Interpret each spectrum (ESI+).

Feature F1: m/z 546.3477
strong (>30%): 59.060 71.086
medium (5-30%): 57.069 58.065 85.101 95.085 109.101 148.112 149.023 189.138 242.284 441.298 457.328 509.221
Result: Best ion formula, uncertain: C24H52NO12+. This spectrum alone may not be enough to confirm it. (p = 0.71). Eluted at 825 s.
Peaks:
  57.069: C4H9+
  71.086: C5H11+
  85.101: C6H13+
  95.085: C7H11+
  109.101: C8H13+
  149.023: C8H5O3+
  242.284: C16H36N+
Possible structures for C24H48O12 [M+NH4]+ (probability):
  CC(CO)OCC(C)OCC(C)OCC(C)OCC(C)OCC(C)OC1OC(CO)C(O)C(O)C1O (in silico): 0.05
  CC(O)COC(C)COC(C)COC(C)COC(C)COC(C)COC1OC(CO)C(O)C(O)C1O (in silico): 0.05
  none of these: 0.90

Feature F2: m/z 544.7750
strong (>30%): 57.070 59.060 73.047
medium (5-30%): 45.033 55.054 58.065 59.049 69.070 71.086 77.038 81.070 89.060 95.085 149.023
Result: Small ions: 95.085 C7H11+, 89.060 C4H9O2+, 81.070 C6H9+, 77.038 C6H5+, 71.086 C5H11+, 69.070 C5H9+, 59.060 C2H7N2+, 59.049 C3H7O+, 58.065 C3H8N+, 57.070 C4H9+, 55.054 C4H7+. Commonly read as 89.060 (polyethylene glycol unit), though other structures fit. No formula scored well. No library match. Eluted at 826 s.

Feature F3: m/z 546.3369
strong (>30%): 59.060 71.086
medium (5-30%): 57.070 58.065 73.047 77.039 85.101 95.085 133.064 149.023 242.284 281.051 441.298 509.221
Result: Small ions: 133.064 C9H9O+, 95.085 C7H11+, 85.101 C6H13+, 77.039 C6H5+, 71.086 C5H11+, 59.060 C2H7N2+, 58.065 C3H8N+, 57.070 C4H9+. No formula scored well. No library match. Eluted at 826 s.

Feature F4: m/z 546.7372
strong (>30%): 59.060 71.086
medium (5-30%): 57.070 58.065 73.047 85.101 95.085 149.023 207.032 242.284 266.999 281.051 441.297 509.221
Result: Small ions: 95.085 C7H11+, 85.101 C6H13+, 71.086 C5H11+, 59.060 C2H7N2+, 58.065 C3H8N+, 57.070 C4H9+. No formula scored well. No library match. Eluted at 827 s.

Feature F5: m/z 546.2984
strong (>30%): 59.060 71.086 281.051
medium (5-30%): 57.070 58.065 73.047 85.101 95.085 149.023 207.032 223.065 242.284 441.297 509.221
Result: Small ions: 95.085 C7H11+, 85.101 C6H13+, 71.086 C5H11+, 59.060 C2H7N2+, 58.065 C3H8N+, 57.070 C4H9+. No formula scored well. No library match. Eluted at 828 s.

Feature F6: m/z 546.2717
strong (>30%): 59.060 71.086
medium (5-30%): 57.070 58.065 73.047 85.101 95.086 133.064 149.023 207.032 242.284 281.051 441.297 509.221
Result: Small ions: 95.086 C7H11+, 85.101 C6H13+, 71.086 C5H11+, 59.060 C2H7N2+, 58.065 C3H8N+, 57.070 C4H9+. No formula scored well. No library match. Eluted at 829 s.

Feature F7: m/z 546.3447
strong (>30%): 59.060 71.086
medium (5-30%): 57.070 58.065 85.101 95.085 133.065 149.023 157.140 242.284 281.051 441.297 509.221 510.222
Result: Small ions: 133.065 C9H9O+, 95.085 C7H11+, 85.101 C6H13+, 71.086 C5H11+, 59.060 C2H7N2+, 58.065 C3H8N+, 57.070 C4H9+. No formula scored well. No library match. Eluted at 830 s.

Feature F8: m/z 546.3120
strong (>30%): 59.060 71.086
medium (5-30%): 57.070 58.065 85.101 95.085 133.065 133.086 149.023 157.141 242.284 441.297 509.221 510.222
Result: Small ions: 133.086 C6H13O3+, 133.065 C9H9O+, 95.085 C7H11+, 85.101 C6H13+, 71.086 C5H11+, 59.060 C2H7N2+, 58.065 C3H8N+, 57.070 C4H9+. No formula scored well. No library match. Eluted at 831 s.

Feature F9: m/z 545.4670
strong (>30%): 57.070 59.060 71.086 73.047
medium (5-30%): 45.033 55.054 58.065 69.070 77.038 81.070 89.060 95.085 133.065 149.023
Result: Small ions: 95.085 C7H11+, 89.060 C4H9O2+, 81.070 C6H9+, 77.038 C6H5+, 71.086 C5H11+, 69.070 C5H9+, 59.060 C2H7N2+, 58.065 C3H8N+, 57.070 C4H9+, 55.054 C4H7+, 45.033 C2H5O+. Commonly read as 89.060 (polyethylene glycol unit), though other structures fit. No formula scored well. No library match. Eluted at 831 s.

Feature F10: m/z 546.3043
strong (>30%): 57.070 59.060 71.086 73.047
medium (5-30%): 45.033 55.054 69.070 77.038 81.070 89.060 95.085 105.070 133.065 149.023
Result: Small ions: 105.070 C8H9+, 95.085 C7H11+, 89.060 C4H9O2+, 81.070 C6H9+, 77.038 C6H5+, 71.086 C5H11+, 69.070 C5H9+, 59.060 C2H7N2+, 57.070 C4H9+, 55.054 C4H7+, 45.033 C2H5O+. Commonly read as 89.060 (polyethylene glycol unit), though other structures fit. No formula scored well. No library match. Eluted at 832 s.

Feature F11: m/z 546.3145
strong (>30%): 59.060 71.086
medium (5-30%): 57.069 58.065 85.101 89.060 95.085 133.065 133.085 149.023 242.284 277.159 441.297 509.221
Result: Small ions: 95.085 C7H11+, 89.060 C4H9O2+, 85.101 C6H13+, 71.086 C5H11+, 59.060 C2H7N2+, 58.065 C3H8N+, 57.069 C4H9+. No formula scored well. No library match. Eluted at 832 s.

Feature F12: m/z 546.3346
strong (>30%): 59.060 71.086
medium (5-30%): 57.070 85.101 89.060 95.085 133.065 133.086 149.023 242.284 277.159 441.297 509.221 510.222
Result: Small ions: 133.086 C6H13O3+, 95.085 C7H11+, 89.060 C4H9O2+, 85.101 C6H13+, 71.086 C5H11+, 59.060 C2H7N2+, 57.070 C4H9+. No formula scored well. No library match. Eluted at 833 s.

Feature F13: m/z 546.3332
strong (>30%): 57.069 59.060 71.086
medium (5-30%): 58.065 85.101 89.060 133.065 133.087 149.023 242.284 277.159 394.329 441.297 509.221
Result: Small ions: 89.060 C4H9O2+, 85.101 C6H13+, 71.086 C5H11+, 59.060 C2H7N2+, 58.065 C3H8N+, 57.069 C4H9+. No formula scored well. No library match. Eluted at 834 s.

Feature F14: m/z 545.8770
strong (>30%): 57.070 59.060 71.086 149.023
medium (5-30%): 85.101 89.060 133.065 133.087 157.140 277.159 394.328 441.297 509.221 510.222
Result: Small ions: 133.065 C9H9O+, 89.060 C4H9O2+, 85.101 C6H13+, 71.086 C5H11+, 59.060 C2H7N2+, 57.070 C4H9+. Commonly read as 89.060 (polyethylene glycol unit), though other structures fit. No formula scored well. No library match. Eluted at 835 s.

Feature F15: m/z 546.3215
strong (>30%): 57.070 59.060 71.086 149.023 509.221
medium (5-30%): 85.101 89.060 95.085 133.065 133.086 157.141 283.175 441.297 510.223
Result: Small ions: 133.086 C6H13O3+, 133.065 C9H9O+, 95.085 C7H11+, 89.060 C4H9O2+, 85.101 C6H13+, 71.086 C5H11+, 59.060 C2H7N2+, 57.070 C4H9+. Commonly read as 133.086 (polyethylene glycol unit), 89.060 (polyethylene glycol unit), though other structures fit. No formula scored well. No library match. Eluted at 836 s.

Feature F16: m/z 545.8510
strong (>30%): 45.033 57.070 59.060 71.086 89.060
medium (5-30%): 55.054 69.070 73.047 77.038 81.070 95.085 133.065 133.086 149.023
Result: Small ions: 133.086 C6H13O3+, 95.085 C7H11+, 89.060 C4H9O2+, 81.070 C6H9+, 77.038 C6H5+, 71.086 C5H11+, 69.070 C5H9+, 59.060 C2H7N2+, 57.070 C4H9+, 55.054 C4H7+, 45.033 C2H5O+. Commonly read as 133.086 (polyethylene glycol unit), 89.060 (polyethylene glycol unit), though other structures fit. No formula scored well. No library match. Eluted at 836 s.

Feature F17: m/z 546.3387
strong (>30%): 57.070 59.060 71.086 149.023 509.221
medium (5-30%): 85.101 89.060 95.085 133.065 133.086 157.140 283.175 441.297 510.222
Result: Small ions: 133.086 C6H13O3+, 95.085 C7H11+, 89.060 C4H9O2+, 85.101 C6H13+, 71.086 C5H11+, 59.060 C2H7N2+, 57.070 C4H9+. Commonly read as 133.086 (polyethylene glycol unit), 89.060 (polyethylene glycol unit), though other structures fit. No formula scored well. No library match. Eluted at 836 s.

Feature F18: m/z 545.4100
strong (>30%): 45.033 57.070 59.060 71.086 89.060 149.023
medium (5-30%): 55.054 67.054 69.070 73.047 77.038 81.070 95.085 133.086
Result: Small ions: 133.086 C6H13O3+, 95.085 C7H11+, 89.060 C4H9O2+, 81.070 C6H9+, 77.038 C6H5+, 71.086 C5H11+, 69.070 C5H9+, 67.054 C5H7+, 59.060 C2H7N2+, 57.070 C4H9+, 55.054 C4H7+, 45.033 C2H5O+. Commonly read as 133.086 (polyethylene glycol unit), 89.060 (polyethylene glycol unit), though other structures fit. No formula scored well. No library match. Eluted at 837 s.

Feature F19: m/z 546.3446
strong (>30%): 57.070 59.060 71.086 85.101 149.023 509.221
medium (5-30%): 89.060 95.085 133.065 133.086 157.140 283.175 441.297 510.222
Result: Small ions: 133.086 C6H13O3+, 133.065 C9H9O+, 95.085 C7H11+, 89.060 C4H9O2+, 85.101 C6H13+, 71.086 C5H11+, 59.060 C2H7N2+, 57.070 C4H9+. Commonly read as 133.086 (polyethylene glycol unit), 89.060 (polyethylene glycol unit), though other structures fit. No formula scored well. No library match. Eluted at 837 s.

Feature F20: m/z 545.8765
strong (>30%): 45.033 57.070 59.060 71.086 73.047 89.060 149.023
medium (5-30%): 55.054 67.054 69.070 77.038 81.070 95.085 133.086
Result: Small ions: 133.086 C6H13O3+, 95.085 C7H11+, 89.060 C4H9O2+, 81.070 C6H9+, 77.038 C6H5+, 71.086 C5H11+, 69.070 C5H9+, 67.054 C5H7+, 59.060 C2H7N2+, 57.070 C4H9+, 55.054 C4H7+, 45.033 C2H5O+. Commonly read as 133.086 (polyethylene glycol unit), 89.060 (polyethylene glycol unit), though other structures fit. No formula scored well. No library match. Eluted at 837 s.

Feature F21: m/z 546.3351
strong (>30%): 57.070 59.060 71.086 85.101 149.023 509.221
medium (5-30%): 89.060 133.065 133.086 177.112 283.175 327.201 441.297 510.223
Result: Small ions: 133.086 C6H13O3+, 133.065 C9H9O+, 89.060 C4H9O2+, 85.101 C6H13+, 71.086 C5H11+, 59.060 C2H7N2+, 57.070 C4H9+. Commonly read as 133.086 (polyethylene glycol unit), 89.060 (polyethylene glycol unit), though other structures fit. No formula scored well. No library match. Eluted at 838 s.

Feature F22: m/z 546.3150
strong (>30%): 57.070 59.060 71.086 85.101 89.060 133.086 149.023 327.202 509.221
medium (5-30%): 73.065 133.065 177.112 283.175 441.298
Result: Small ions: 133.086 C6H13O3+, 133.065 C9H9O+, 89.060 C4H9O2+, 85.101 C6H13+, 73.065 C4H9O+, 71.086 C5H11+, 59.060 C2H7N2+, 57.070 C4H9+. Commonly read as 133.086 (polyethylene glycol unit), 89.060 (polyethylene glycol unit), though other structures fit. No formula scored well. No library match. Eluted at 839 s.

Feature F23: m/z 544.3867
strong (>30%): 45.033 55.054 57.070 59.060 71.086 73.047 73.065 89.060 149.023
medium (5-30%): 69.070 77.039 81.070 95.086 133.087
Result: Small ions: 95.086 C7H11+, 89.060 C4H9O2+, 81.070 C6H9+, 77.039 C6H5+, 73.065 C4H9O+, 71.086 C5H11+, 69.070 C5H9+, 59.060 C2H7N2+, 57.070 C4H9+, 55.054 C4H7+, 45.033 C2H5O+. Commonly read as 89.060 (polyethylene glycol unit), though other structures fit. No formula scored well. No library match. Eluted at 840 s.

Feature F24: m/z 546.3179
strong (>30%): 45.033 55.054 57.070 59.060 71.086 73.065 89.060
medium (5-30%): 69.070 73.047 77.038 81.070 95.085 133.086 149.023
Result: Small ions: 133.086 C6H13O3+, 95.085 C7H11+, 89.060 C4H9O2+, 81.070 C6H9+, 77.038 C6H5+, 73.065 C4H9O+, 71.086 C5H11+, 69.070 C5H9+, 59.060 C2H7N2+, 57.070 C4H9+, 55.054 C4H7+, 45.033 C2H5O+. Commonly read as 133.086 (polyethylene glycol unit), 89.060 (polyethylene glycol unit), though other structures fit. No formula scored well. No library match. Eluted at 842 s.

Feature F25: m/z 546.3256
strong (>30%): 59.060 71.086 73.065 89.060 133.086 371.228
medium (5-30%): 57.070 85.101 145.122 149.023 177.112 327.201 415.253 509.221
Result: Small ions: 145.122 C8H17O2+, 133.086 C6H13O3+, 89.060 C4H9O2+, 85.101 C6H13+, 73.065 C4H9O+, 71.086 C5H11+, 59.060 C2H7N2+, 57.070 C4H9+. Commonly read as 133.086 (polyethylene glycol unit), 89.060 (polyethylene glycol unit), though other structures fit. No formula scored well. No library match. Eluted at 842 s.

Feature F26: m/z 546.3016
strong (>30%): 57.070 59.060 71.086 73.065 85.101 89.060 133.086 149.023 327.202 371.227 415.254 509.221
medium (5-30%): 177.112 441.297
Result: Small ions: 133.086 C6H13O3+, 89.060 C4H9O2+, 85.101 C6H13+, 73.065 C4H9O+, 71.086 C5H11+, 59.060 C2H7N2+, 57.070 C4H9+. Commonly read as 133.086 (polyethylene glycol unit), 89.060 (polyethylene glycol unit), though other structures fit. Ranked ion formulas (unconfirmed): C25H44N3O10+, score 0.10. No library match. Eluted at 843 s.

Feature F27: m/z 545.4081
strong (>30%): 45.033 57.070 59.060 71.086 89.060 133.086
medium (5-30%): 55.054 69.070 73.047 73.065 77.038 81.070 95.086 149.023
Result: Small ions: 133.086 C6H13O3+, 95.086 C7H11+, 89.060 C4H9O2+, 81.070 C6H9+, 77.038 C6H5+, 73.065 C4H9O+, 71.086 C5H11+, 69.070 C5H9+, 59.060 C2H7N2+, 57.070 C4H9+, 55.054 C4H7+, 45.033 C2H5O+. Commonly read as 133.086 (polyethylene glycol unit), 89.060 (polyethylene glycol unit), though other structures fit. No formula scored well. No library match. Eluted at 844 s.

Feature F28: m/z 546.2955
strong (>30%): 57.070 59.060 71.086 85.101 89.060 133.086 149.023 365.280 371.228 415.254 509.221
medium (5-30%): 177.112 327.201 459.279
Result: Small ions: 133.086 C6H13O3+, 89.060 C4H9O2+, 85.101 C6H13+, 71.086 C5H11+, 59.060 C2H7N2+, 57.070 C4H9+. Commonly read as 133.086 (polyethylene glycol unit), 89.060 (polyethylene glycol unit), though other structures fit. No formula scored well. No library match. Eluted at 845 s.

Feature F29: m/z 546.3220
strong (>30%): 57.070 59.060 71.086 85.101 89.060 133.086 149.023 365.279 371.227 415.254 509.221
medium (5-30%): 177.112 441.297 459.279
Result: Small ions: 133.086 C6H13O3+, 89.060 C4H9O2+, 85.101 C6H13+, 71.086 C5H11+, 59.060 C2H7N2+, 57.070 C4H9+. Commonly read as 133.086 (polyethylene glycol unit), 89.060 (polyethylene glycol unit), though other structures fit. No formula scored well. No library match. Eluted at 846 s.

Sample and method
Study organism: Water
Preparation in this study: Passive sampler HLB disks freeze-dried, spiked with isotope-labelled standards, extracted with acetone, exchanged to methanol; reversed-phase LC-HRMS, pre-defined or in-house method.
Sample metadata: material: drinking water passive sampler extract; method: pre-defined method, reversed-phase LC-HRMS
